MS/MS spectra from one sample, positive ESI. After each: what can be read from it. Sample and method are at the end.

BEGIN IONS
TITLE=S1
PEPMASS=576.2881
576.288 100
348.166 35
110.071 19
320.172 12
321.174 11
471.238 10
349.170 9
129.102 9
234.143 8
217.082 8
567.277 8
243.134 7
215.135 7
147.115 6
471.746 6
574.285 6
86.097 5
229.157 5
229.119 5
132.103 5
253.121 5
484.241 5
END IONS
Low-mass fragments fit 129.102 C6H13N2O+, 110.071 C5H8N3+, 86.097 C5H12N+. Often a marker: 110.071 (histidine immonium), 86.097 (leucine or isoleucine immonium); isomers are possible. tR 3.0 min.

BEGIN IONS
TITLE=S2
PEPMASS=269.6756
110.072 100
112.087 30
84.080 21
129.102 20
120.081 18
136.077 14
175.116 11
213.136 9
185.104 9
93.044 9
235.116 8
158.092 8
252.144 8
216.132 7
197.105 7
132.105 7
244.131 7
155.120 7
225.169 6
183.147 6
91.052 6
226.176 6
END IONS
Not annotated. tR 3.0 min.

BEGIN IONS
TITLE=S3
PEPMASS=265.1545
120.080 100 C8H10N+
103.055 50 C8H7+
121.083 19
91.056 15
104.057 14
93.047 8
129.099 7
110.067 7
119.075 7
113.072 6
123.085 6
203.090 5
166.125 5
228.118 5
184.102 5
151.083 5
107.049 5 C7H7O+
112.087 5
127.060 5
162.068 5
172.110 5
169.096 5 C8H13N2O2+ (C6H8O lost)
END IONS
Likely formula C14H20N2O3 ([M+H]+, ion C14H21N2O3+). A better scan would help confirm this. tR 3.0 min.

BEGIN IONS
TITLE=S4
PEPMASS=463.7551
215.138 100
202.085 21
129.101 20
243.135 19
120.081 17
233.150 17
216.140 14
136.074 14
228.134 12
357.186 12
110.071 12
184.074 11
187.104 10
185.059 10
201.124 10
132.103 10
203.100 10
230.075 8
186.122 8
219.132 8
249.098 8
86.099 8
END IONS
Low-mass fragments fit 120.081 C8H10N+, 110.071 C5H8N3+. Often a marker: 120.081 (phenylalanine immonium); isomers are possible. tR 3.0 min.

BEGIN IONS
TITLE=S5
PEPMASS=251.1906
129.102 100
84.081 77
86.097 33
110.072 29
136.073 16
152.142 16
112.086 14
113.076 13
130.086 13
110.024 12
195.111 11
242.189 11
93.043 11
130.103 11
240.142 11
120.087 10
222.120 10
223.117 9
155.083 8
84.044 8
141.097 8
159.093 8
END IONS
Low-mass fragments fit 86.097 C5H12N+. Often a marker: 86.097 (leucine or isoleucine immonium); isomers are possible. tR 2.9 min.

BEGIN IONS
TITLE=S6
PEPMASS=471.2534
215.139 100 C10H19N2O3+
186.087 62 C7H12N3O3+
129.101 51 C6H13N2O+
110.071 36 C5H8N3+
129.066 33 C5H9N2O2+
216.139 27
113.069 21
141.066 19 C6H9N2O2+
157.098 17
185.093 16 C11H11N3+•
155.082 15
169.133 15 C9H17N2O+
212.104 15 C11H16O4+•
197.101 15 C7H17O6+
342.115 14 C13H18N4O7+•
166.065 14 C12H8N+
115.048 13
226.122 12 C15H16NO+
159.105 12
468.277 12
229.155 12 C11H21N2O3+
136.073 11
END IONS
Ion formula probably C20H35N6O7+. A better scan would help confirm this. tR 2.8 min.

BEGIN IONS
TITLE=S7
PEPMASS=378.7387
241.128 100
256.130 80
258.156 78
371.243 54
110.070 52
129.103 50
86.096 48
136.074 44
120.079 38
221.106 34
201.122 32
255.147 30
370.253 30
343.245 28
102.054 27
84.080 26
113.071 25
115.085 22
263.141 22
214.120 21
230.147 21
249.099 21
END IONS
Low-mass fragments fit 113.071 C5H9N2O+, 110.070 C5H8N3+, 102.054 C4H8NO2+, 86.096 C5H12N+, 84.080 C5H10N+. Often a marker: 110.070 (histidine immonium), 86.096 (leucine or isoleucine immonium), 84.080 (lysine or pipecolate immonium); isomers are possible. tR 3.0 min.

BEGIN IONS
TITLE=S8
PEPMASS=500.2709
129.102 100 C6H13N2O+
240.134 78 C11H18N3O3+
369.176 45 C16H25N4O6+
500.269 42 C22H38N5O8+ (precursor)
286.140 33 C12H20N3O5+
222.122 31 C11H16N3O2+
243.133 27 C11H19N2O4+
351.163 25
139.087 19 C7H11N2O+
132.101 18 C6H14NO2+
197.126 18 C8H15N5O+•
195.113 17 C10H15N2O2+
474.232 16
498.298 15
187.070 14 C5H9N5O3+•
242.148 14 C11H20N3O3+
370.175 13 C20H24N3O4+
244.093 13
341.182 13 C15H25N4O5+
189.126 12 C13H17O+
387.181 12
129.067 12
END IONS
Ion formula probably C22H38N5O8+. tR 2.9 min.

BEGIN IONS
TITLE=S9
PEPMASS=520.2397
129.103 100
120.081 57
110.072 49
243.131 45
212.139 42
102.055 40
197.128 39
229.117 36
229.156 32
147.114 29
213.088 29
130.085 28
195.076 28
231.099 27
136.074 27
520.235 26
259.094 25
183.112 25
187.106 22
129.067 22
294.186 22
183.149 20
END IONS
Low-mass fragments fit 120.081 C8H10N+, 102.055 C4H8NO2+. Often a marker: 120.081 (phenylalanine immonium); isomers are possible. tR 3.0 min.

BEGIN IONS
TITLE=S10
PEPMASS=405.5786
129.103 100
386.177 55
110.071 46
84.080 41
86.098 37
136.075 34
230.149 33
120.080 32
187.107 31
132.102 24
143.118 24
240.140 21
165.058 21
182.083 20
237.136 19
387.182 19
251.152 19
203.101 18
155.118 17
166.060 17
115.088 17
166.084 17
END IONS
Low-mass fragments fit 155.118 C8H15N2O+, 143.118 C7H15N2O+, 136.075 C8H10NO+, 132.102 C6H14NO2+, 120.080 C8H10N+, 110.071 C5H8N3+, 84.080 C5H10N+. Often a marker: 136.075 (tyrosine immonium), 120.080 (phenylalanine immonium), 110.071 (histidine immonium); isomers are possible. tR 3.0 min.

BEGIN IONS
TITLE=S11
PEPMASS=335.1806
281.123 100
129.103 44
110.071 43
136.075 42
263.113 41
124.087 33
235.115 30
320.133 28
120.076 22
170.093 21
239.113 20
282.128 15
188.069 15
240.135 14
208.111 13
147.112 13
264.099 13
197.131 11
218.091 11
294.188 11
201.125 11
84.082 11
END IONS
Low-mass fragments fit 147.112 C6H15N2O2+, 129.103 C6H13N2O+, 110.071 C5H8N3+. Often a marker: 110.071 (histidine immonium); isomers are possible. tR 2.9 min.

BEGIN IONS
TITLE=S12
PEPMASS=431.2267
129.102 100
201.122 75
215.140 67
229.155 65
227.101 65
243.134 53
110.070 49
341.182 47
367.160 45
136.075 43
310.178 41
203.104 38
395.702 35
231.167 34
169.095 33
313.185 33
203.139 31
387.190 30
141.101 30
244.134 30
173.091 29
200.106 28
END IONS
No confident match or formula. tR 2.8 min.

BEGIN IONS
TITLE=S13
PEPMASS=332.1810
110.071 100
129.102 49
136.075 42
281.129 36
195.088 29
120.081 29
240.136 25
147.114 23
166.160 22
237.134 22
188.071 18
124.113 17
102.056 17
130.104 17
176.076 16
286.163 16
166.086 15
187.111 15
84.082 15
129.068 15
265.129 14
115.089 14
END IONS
Neutral losses: C8H13NO5 to 129.102. Low-mass fragments fit 166.086 C9H12NO2+, 120.081 C8H10N+, 110.071 C5H8N3+. Often a marker: 120.081 (phenylalanine immonium), 110.071 (histidine immonium); isomers are possible. Formula candidates: C14H26N3O6+, score 0.15. tR 2.9 min.

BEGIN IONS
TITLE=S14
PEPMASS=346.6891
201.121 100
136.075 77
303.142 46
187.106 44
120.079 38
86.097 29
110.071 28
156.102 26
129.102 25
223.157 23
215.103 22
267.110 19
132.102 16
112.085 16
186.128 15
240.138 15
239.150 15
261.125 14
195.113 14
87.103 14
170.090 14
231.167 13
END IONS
Low-mass fragments fit 132.102 C6H14NO2+, 129.102 C6H13N2O+, 86.097 C5H12N+. Often a marker: 86.097 (leucine or isoleucine immonium); isomers are possible. tR 3.0 min.

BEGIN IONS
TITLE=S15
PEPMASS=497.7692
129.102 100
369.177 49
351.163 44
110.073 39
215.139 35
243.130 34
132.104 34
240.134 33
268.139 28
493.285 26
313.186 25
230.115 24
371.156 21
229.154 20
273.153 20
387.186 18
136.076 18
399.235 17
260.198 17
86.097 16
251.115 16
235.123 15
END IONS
Low-mass fragments fit 129.102 C6H13N2O+, 86.097 C5H12N+. Often a marker: 86.097 (leucine or isoleucine immonium); isomers are possible. tR 2.9 min.

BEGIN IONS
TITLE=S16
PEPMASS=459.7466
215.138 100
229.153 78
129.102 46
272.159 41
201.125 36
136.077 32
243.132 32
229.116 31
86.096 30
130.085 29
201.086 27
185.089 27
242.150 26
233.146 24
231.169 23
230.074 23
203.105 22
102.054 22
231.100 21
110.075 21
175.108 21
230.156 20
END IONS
Low-mass fragments fit 129.102 C6H13N2O+, 102.054 C4H8NO2+, 86.096 C5H12N+. tR 3.0 min.

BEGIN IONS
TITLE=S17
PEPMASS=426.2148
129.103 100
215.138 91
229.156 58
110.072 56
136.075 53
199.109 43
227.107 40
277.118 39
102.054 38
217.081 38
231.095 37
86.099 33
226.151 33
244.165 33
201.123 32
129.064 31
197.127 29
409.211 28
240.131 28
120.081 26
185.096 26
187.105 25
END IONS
Low-mass fragments fit 120.081 C8H10N+, 102.054 C4H8NO2+. Often a marker: 120.081 (phenylalanine immonium); isomers are possible. tR 3.0 min.

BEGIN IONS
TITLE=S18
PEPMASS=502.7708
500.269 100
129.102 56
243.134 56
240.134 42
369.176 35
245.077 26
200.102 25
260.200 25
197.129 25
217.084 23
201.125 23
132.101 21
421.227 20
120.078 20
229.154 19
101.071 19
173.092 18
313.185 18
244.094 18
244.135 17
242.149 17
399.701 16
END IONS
Low-mass fragments fit 173.092 C7H13N2O3+, 129.102 C6H13N2O+, 101.071 C4H9N2O+. tR 2.9 min.

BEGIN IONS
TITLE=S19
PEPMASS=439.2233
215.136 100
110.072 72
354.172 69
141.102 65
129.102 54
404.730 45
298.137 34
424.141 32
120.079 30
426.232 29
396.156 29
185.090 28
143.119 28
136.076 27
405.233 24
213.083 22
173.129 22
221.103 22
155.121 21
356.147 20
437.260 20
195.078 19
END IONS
Low-mass fragments fit 141.102 C7H13N2O+, 136.076 C8H10NO+, 129.102 C6H13N2O+. Often a marker: 136.076 (tyrosine immonium); isomers are possible. tR 2.9 min.

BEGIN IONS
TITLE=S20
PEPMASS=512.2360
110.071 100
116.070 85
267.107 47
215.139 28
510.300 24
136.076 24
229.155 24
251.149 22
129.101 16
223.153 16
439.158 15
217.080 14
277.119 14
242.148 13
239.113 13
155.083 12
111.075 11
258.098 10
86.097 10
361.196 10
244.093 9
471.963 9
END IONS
Low-mass fragments fit 136.076 C8H10NO+, 116.070 C5H10NO2+, 86.097 C5H12N+. Often a marker: 136.076 (tyrosine immonium); isomers are possible. tR 2.9 min.

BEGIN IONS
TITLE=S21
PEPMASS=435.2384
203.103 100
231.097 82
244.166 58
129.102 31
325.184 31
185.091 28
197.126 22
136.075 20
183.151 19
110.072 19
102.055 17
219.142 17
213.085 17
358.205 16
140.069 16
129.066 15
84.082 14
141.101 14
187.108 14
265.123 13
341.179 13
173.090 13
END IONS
Low-mass fragments fit 129.102 C6H13N2O+, 129.066 C5H9N2O2+, 102.055 C4H8NO2+. tR 2.9 min.

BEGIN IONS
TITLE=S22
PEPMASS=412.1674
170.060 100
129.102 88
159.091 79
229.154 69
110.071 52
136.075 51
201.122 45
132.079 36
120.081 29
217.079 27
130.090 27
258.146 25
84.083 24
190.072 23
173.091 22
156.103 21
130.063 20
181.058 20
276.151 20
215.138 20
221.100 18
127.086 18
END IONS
Low-mass fragments fit 173.091 C7H13N2O3+, 159.091 C10H11N2+, 129.102 C6H13N2O+, 120.081 C8H10N+. Often a marker: 159.091 (tryptophan immonium), 120.081 (phenylalanine immonium); isomers are possible. tR 3.0 min.

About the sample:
Organism or sample type: Homo sapiens
Mass spectrometer: maXis
Material: sputum
Method: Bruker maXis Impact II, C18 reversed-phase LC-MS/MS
Extract: ethyl acetate and methanol
Clinical group: cystic fibrosis
Project: Longitudinal CF Sputum Samples
Keywords: Cystic Fibrosis
MassIVE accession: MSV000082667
